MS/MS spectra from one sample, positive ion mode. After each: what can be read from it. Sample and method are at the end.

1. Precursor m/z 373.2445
83.0604; 199 C4H7N2+
84.0445; 177 C4H6NO+
86.0965; 999 C5H12N+
101.0709; 77 C4H9N2O+
113.0710; 21
129.0658; 135 C5H9N2O2+
132.1019; 660 C6H14NO2+
141.0658; 90 C6H9N2O2+
152.1070; 30
169.1335; 53 C9H17N2O+
196.1444; 761 C10H18N3O+
197.1284; 531 C10H17N2O2+
214.1550; 269 C10H20N3O2+
224.1395; 281 C11H18N3O2+
225.1234; 85 C11H17N2O3+
242.1499; 178 C11H20N3O3+
245.1859; 39
355.2342; 337 C17H31N4O4+ (H2O lost)
-> Tentatively Gln-Leu-Ile, CCC(C)C(NC(=O)C(CC(C)C)NC(=O)C(N)CCC(N)=O)C(=O)O or a related isomer (C17H32N4O5, [M+H]+). Likely class: Carboxylic acids and derivatives. (p = 0.52). tR 2.2 min.
Chance of each structure for C17H32N4O5 [M+H]+: Gln-Ile-Leu, CCC(C)C(NC(=O)C(N)CCC(N)=O)C(=O)NC(CC(C)C)C(=O)O, p=13%; Gln-Leu-Leu, CC(C)CC(NC(=O)C(CC(C)C)NC(=O)C(N)CCC(N)=O)C(=O)O, p=12%; Gln-Leu-Ile, CCC(C)C(NC(=O)C(CC(C)C)NC(=O)C(N)CCC(N)=O)C(=O)O, p=8%; Gln-Ile-Ile, CCC(C)C(NC(=O)C(NC(=O)C(N)CCC(N)=O)C(C)CC)C(=O)O, p=6%; other, p=61%

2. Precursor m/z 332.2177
86.0965; 335 C5H12N+
87.0554; 78 C3H7N2O+
128.1070; 54 C7H14NO+
132.1019; 55 C6H14NO2+
173.1286; 999 C8H17N2O2+
201.1234; 195 C9H17N2O3+
-> Tentatively Ser-Ile-Leu, CCC(C)C(NC(=O)C(N)CO)C(=O)NC(CC(C)C)C(=O)O or a related isomer (C15H29N3O5, [M+H]+). (p = 0.51). tR 2.2 min.
Chance of each structure for C15H29N3O5 [M+H]+: Ser-Ile-Ile, CCC(C)C(NC(=O)C(NC(=O)C(N)CO)C(C)CC)C(=O)O, p=16%; Ser-Ile-Leu, CCC(C)C(NC(=O)C(N)CO)C(=O)NC(CC(C)C)C(=O)O, p=10%; Ser-Leu-Leu, CC(C)CC(NC(=O)C(CC(C)C)NC(=O)C(N)CO)C(=O)O, p=4%; Ser-Leu-Ile, CCC(C)C(NC(=O)C(CC(C)C)NC(=O)C(N)CO)C(=O)O, p=4%; other, p=66%

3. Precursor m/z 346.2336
84.0445; 22
86.0965; 238 C5H12N+
101.0710; 135 C4H9N2O+
132.1019; 23
142.1227; 44 C8H16NO+
143.1180; 56 C7H15N2O+
187.1442; 999 C9H19N2O2+
215.1393; 229 C10H19N2O3+
245.1861; 31
-> Tentatively Thr-Ile-Leu, CCC(C)C(NC(=O)C(N)C(C)O)C(=O)NC(CC(C)C)C(=O)O or a related isomer (C16H31N3O5, [M+H]+). Likely class: Polypeptides. (p = 0.51). tR 2.3 min.
Chance of each structure for C16H31N3O5 [M+H]+: Thr-Ile-Leu, CCC(C)C(NC(=O)C(N)C(C)O)C(=O)NC(CC(C)C)C(=O)O, p=9%; Thr-Ile-Ile, CCC(C)C(NC(=O)C(NC(=O)C(N)C(C)O)C(C)CC)C(=O)O, p=5%; Thr-Leu-Leu, CC(C)CC(NC(=O)C(CC(C)C)NC(=O)C(N)C(C)O)C(=O)O, p=5%; Thr-Leu-Ile, CCC(C)C(NC(=O)C(CC(C)C)NC(=O)C(N)C(C)O)C(=O)O, p=4%; other, p=77%

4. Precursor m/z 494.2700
86.0965; 999 C5H12N+
128.1070; 502 C7H14NO+
164.1069; 147 C10H14NO+
173.1285; 690 C8H17N2O2+
197.1284; 206 C10H17N2O2+
201.1234; 352 C9H17N2O3+
212.1283; 144 C11H18NO3+
213.1234; 252 C10H17N2O3+
215.1392; 506 C10H19N2O3+
241.1911; 239 C13H25N2O2+
243.1341; 187 C11H19N2O4+
251.1389; 880 C13H19N2O3+
269.1859; 141 C14H25N2O3+
279.1336; 460
281.1492; 341
299.1594; 299 C14H23N2O5+
410.2285; 723 C20H32N3O6+ (CH8O4 lost)
440.2392; 213 C21H34N3O7+ (3 H2O lost)
-> Likely formula C21H39N3O10 ([M+H]+, ion C21H40N3O10+). (p = 0.83). tR 2.3 min.

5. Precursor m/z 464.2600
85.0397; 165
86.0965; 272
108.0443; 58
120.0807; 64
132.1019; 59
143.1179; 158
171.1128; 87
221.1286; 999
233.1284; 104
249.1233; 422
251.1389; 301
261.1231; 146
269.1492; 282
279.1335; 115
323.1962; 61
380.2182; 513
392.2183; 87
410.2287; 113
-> Mass differences fit 3 H2O to 410.2287. By mass alone: 120.0807 C8H10N+, 86.0965 C5H12N+, 85.0397 C3H5N2O+. tR 2.3 min.

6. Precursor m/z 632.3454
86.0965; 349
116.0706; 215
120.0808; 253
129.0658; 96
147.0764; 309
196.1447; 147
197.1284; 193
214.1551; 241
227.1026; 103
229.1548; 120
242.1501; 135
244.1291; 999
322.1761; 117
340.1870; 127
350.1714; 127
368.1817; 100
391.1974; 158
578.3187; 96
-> By mass alone: 120.0808 C8H10N+, 116.0706 C5H10NO2+, 86.0965 C5H12N+. tR 2.3 min.

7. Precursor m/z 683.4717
86.0965; 94 C5H12N+
183.1492; 165 C10H19N2O+
211.1442; 194 C11H19N2O2+
229.1547; 999 C11H21N2O3+
342.2390; 782 C17H32N3O4+
-> Best ion formula, uncertain: C34H63N6O8+. (p = 0.80). tR 2.3 min.

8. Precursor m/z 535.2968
84.0445; 122 C4H6NO+
86.0965; 699 C5H12N+
120.0808; 148 C8H10N+
128.1070; 414 C7H14NO+
130.0499; 427 C5H8NO3+
147.0764; 999 C5H11N2O3+
194.1174; 97 C11H16NO2+
212.1281; 178 C11H18NO3+
230.1388; 110 C11H20NO4+
241.1910; 188 C13H25N2O2+
242.1500; 115 C11H20N3O3+
251.1752; 115 C14H23N2O2+
260.1602; 151 C11H22N3O4+
269.1857; 79 C14H25N2O3+
294.1444; 86 C14H20N3O4+
325.2122; 134 C17H29N2O4+
451.2550; 181
481.2657; 89 C23H37N4O7+ (3 H2O lost)
-> Best ion formula, uncertain: C23H43N4O10+. (p = 0.58). tR 2.3 min.

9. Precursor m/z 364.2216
86.0965; 51 C5H12N+
116.0707; 25 C5H10NO2+
120.0808; 29 C8H10N+
138.0526; 75 C5H9NNaO2+
154.0839; 188 C6H13NNaO2+
157.0971; 15
166.0863; 12
171.1493; 103 C9H19N2O+
185.0924; 11
199.1443; 37
233.1262; 102 C11H18N2NaO2+
251.1365; 510 C11H20N2NaO3+
277.1541; 11
346.2115; 12
364.2210; 999 C17H31N3NaO4+ precursor
-> Tentatively diprotin A, CCC(C)C(N)C(=O)N1CCCC1C(=O)NC(C(=O)O)C(C)CC or a related isomer (C17H31N3O4, [M+Na]+). (p = 0.58). tR 2.3 min.
Chance of each structure for C17H31N3O4 [M+Na]+: diprotin A, CCC(C)C(N)C(=O)N1CCCC1C(=O)NC(C(=O)O)C(C)CC, p=19%; other, p=81%

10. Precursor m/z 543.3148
86.0965; 154 C5H12N+
115.0502; 29
147.0765; 22
157.0608; 58 C6H9N2O3+
167.0451; 29
174.0874; 31
183.1495; 32
185.0557; 61
202.0823; 433 C7H12N3O4+
229.1548; 999 C11H21N2O3+
315.1655; 42 C13H23N4O5+
342.2392; 28
-> Likely formula C24H42N6O8 ([M+H]+, ion C24H43N6O8+). (p = 0.78). tR 2.4 min.

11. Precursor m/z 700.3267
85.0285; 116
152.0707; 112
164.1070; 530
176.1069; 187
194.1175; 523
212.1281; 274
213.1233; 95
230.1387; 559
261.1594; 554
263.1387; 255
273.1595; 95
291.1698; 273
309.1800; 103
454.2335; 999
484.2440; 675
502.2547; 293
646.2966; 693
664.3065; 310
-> Mass differences fit 2 H2O to 664.3065, 3 H2O to 646.2966. By mass alone: 85.0285 C4H5O2+. tR 2.4 min.

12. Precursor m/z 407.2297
83.0605; 37
84.0444; 43 C4H6NO+
86.0965; 999 C5H12N+
120.0807; 189 C8H10N+
131.1178; 228 C6H15N2O+
157.1338; 43 C8H17N2O+
166.0863; 129 C9H12NO2+
196.1446; 41 C10H18N3O+
197.1283; 35
208.0969; 60 C11H14NO3+
214.1549; 40
223.1080; 41 C11H15N2O3+
225.1234; 111 C11H17N2O3+
231.1128; 59 C13H15N2O2+
242.1498; 249 C11H20N3O3+
276.1337; 158 C14H18N3O3+
277.1177; 79 C14H17N2O4+
294.1442; 42 C14H20N3O4+
-> Tentatively Leu-Gln-Phe, CC(C)CC(N)C(=O)NC(CCC(N)=O)C(=O)NC(Cc1ccccc1)C(=O)O or a related isomer (C20H30N4O5, [M+H]+). (p = 0.52). tR 2.4 min.
Chance of each structure for C20H30N4O5 [M+H]+: Leu-Gln-Phe, CC(C)CC(N)C(=O)NC(CCC(N)=O)C(=O)NC(Cc1ccccc1)C(=O)O, p=38%; Ile-Gln-Phe, CCC(C)C(N)C(=O)NC(CCC(N)=O)C(=O)NC(Cc1ccccc1)C(=O)O, p=4%; other, p=58%

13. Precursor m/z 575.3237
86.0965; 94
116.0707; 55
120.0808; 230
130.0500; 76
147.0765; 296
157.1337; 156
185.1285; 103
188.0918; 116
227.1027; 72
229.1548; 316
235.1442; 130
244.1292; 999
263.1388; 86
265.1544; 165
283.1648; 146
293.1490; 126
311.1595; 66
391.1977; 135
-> By mass alone: 130.0500 C5H8NO3+, 120.0808 C8H10N+, 116.0707 C5H10NO2+, 86.0965 C5H12N+. tR 2.4 min.

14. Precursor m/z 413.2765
86.0965; 999 C5H12N+
116.0706; 410 C5H10NO2+
157.1336; 589 C8H17N2O+
185.1284; 605 C9H17N2O2+
229.1547; 283 C11H21N2O3+
253.1908; 58 C14H25N2O2+
298.2117; 112 C15H28N3O3+
-> Tentatively CCC(C)C(N)C(=O)NC(CC(C)C)C(=O)NC(C)C(=O)N1CCCC1C(=O)O or a related isomer (C20H36N4O5, [M+H]+). Likely class: Polypeptides. (p = 0.52). tR 2.4 min.

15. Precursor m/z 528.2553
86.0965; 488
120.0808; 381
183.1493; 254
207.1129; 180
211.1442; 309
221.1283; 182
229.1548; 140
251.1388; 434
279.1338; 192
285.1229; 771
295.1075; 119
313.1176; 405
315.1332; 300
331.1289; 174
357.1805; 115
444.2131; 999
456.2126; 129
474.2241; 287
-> Mass differences fit 3 H2O to 474.2241. By mass alone: 120.0808 C8H10N+, 86.0965 C5H12N+. tR 2.4 min.

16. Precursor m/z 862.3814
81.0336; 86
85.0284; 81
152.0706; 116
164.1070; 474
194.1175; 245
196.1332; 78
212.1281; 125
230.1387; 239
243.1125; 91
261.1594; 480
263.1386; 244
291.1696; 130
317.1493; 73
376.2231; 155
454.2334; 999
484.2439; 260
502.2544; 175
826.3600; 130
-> Mass differences fit 2 H2O to 826.3600. By mass alone: 85.0284 C4H5O2+. tR 2.4 min.

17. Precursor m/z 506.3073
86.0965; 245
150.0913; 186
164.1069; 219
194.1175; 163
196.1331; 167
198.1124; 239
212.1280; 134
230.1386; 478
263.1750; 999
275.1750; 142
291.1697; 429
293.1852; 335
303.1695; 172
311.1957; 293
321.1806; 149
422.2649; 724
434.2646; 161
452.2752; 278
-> Mass differences fit 3 H2O to 452.2752. By mass alone: 86.0965 C5H12N+. tR 2.4 min.

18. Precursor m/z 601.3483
86.0965; 202 C5H12N+
98.0600; 279 C5H8NO+
147.0440; 179 C9H7O2+
164.1070; 461 C10H14NO+
194.1175; 738 C11H16NO2+
212.1280; 579 C11H18NO3+
229.1546; 849 C11H21N2O3+
230.1387; 999 C11H20NO4+
248.1492; 177 C11H22NO5+
261.1594; 854 C15H21N2O2+
289.1541; 213 C16H21N2O3+
291.1696; 817 C16H23N2O3+
309.1801; 978 C16H25N2O4+
319.1650; 189 C17H23N2O4+
326.2072; 648 C16H28N3O4+
517.3041; 819
547.3156; 743 C28H43N4O7+ (3 H2O lost)
565.3238; 591 C28H45N4O8+ (2 H2O lost)
-> Best ion formula, uncertain: C28H49N4O10+. This scan alone may not settle the call. (p = 0.67). tR 2.4 min.

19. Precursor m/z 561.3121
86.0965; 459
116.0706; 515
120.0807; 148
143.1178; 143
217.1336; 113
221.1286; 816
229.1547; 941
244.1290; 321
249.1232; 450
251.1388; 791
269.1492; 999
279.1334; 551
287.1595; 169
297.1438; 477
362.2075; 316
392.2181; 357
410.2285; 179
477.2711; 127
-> By mass alone: 120.0807 C8H10N+, 116.0706 C5H10NO2+, 86.0965 C5H12N+. tR 2.5 min.

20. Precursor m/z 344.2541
86.0965; 932 C5H12N+
132.1020; 40 C6H14NO2+
185.1649; 999 C10H21N2O+
213.1598; 381 C11H21N2O2+
231.1704; 83 C11H23N2O3+
-> Tentatively Val-Leu-Ile, CCC(C)C(NC(=O)C(CC(C)C)NC(=O)C(N)C(C)C)C(=O)O or a related isomer (C17H33N3O4, [M+H]+). Likely class: Polypeptides. (p = 0.51). tR 2.5 min.

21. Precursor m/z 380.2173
84.0445; 51 C4H6NO+
86.0965; 186 C5H12N+
101.0710; 244 C4H9N2O+
120.0808; 432 C8H10N+
142.1227; 39
143.1180; 47 C7H15N2O+
158.0966; 44 C11H12N+
160.1120; 20
166.0862; 51 C9H12NO2+
176.1070; 88 C11H14NO+
177.1023; 66 C10H13N2O+
187.1442; 798 C9H19N2O2+
215.1392; 146 C10H19N2O3+
221.1286; 999 C12H17N2O2+
249.1233; 176 C13H17N2O3+
279.1697; 61 C15H23N2O3+
-> Likely formula C19H29N3O5 ([M+H]+, ion C19H30N3O5+). Likely class: Polypeptides. (p = 1.00). tR 2.5 min.
Chance of each structure for C19H29N3O5 [M+H]+: Thr-Phe-Ile, CCC(C)C(NC(=O)C(Cc1ccccc1)NC(=O)C(N)C(C)O)C(=O)O, p=16%; Thr-Phe-Leu, CC(C)CC(NC(=O)C(Cc1ccccc1)NC(=O)C(N)C(C)O)C(=O)O, p=5%; other, p=79%

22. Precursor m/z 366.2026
86.0965; 105 C5H12N+
87.0554; 109 C3H7N2O+
120.0808; 373 C8H10N+
132.1019; 35
136.0757; 47 C8H10NO+
144.0808; 49 C10H10N+
146.1176; 29
162.0914; 128 C10H12NO+
173.1285; 63 C8H17N2O2+
193.0972; 39
207.1129; 999 C11H15N2O2+
235.1077; 155 C12H15N2O3+
279.1700; 30
-> Likely formula C18H27N3O5 ([M+H]+, ion C18H28N3O5+). Likely class: Polypeptides. (p = 1.00). tR 2.5 min.
Chance of each structure for C18H27N3O5 [M+H]+: Ser-Phe-Leu, CC(C)CC(NC(=O)C(Cc1ccccc1)NC(=O)C(N)CO)C(=O)O, p=20%; Ser-Phe-Ile, CCC(C)C(NC(=O)C(Cc1ccccc1)NC(=O)C(N)CO)C(=O)O, p=14%; other, p=66%

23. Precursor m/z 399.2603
75.0555; 36
86.0965; 999 C5H12N+
116.0706; 565 C5H10NO2+
143.1180; 522 C7H15N2O+
171.1129; 368 C8H15N2O2+
229.1548; 331 C11H21N2O3+
239.1755; 70 C13H23N2O2+
284.1964; 117 C14H26N3O3+
-> Tentatively Ile-Gly-Leu-Pro, CCC(C)C(N)C(=O)NCC(=O)NC(CC(C)C)C(=O)N1CCCC1C(=O)O or a related isomer (C19H34N4O5, [M+H]+). (p = 0.52). tR 2.5 min.

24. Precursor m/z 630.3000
145.0284; 216 C9H5O2+
147.0442; 567 C9H7O2+
150.0914; 649 C9H12NO+
177.0546; 999 C10H9O3+
180.1019; 644 C10H14NO2+
198.1125; 187 C10H16NO3+
204.1020; 551 C12H14NO2+
216.1232; 254 C10H18NO4+
234.1126; 710 C13H16NO3+
273.1589; 158 C16H21N2O2+
303.1699; 190 C17H23N2O3+
400.2232; 282 C22H30N3O4+
430.2338; 138 C23H32N3O5+
468.2503; 186 C26H34N3O5+
546.2595; 554 C31H36N3O6+ (CH8O4 lost)
576.2704; 764 C32H38N3O7+ (3 H2O lost)
612.2892; 192 C32H42N3O9+ (H2O lost)
630.2982; 265 C32H44N3O10+ precursor
-> Likely formula C32H43N3O10 ([M+H]+, ion C32H44N3O10+). (p = 0.86). tR 2.5 min.

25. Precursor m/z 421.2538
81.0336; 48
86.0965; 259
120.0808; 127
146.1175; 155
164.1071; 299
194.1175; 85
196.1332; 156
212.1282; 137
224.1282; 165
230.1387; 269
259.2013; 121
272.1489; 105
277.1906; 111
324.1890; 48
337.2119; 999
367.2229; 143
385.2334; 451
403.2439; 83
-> Mass differences fit 2 H2O to 385.2334, 3 H2O to 367.2229, C6H10O5 to 259.2013. Tentative formulas, best first: C19H37N2O8+, score 0.58. If right, neutral C19H36N2O8, [M+H]+. If C19H37N2O8+: main product ions: 403.2439 C19H35N2O7+, 385.2334 C19H33N2O6+, 367.2229 C19H31N2O5+, 337.2119 C18H29N2O4+, 277.1906 C16H25N2O2+, 272.1489 C13H22NO5+, 259.2013 C13H27N2O3+, 230.1387 C11H20NO4+, 224.1282 C12H18NO3+, 212.1282 C11H18NO3+, 196.1332 C11H18NO2+, 194.1175 C11H16NO2+, 164.1071 C10H14NO+, 146.1175 C7H16NO2+, 120.0808 C8H10N+, 86.0965 C5H12N+, 81.0336 C5H5O+. tR 2.5 min.

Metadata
Source: Zea mays
Instrument: Q-Exactive
Preparation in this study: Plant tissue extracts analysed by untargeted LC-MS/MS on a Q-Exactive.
Sample: treatment: uninoculated control; material: seed; time: time point T3
Data set: Corn Time Laps II
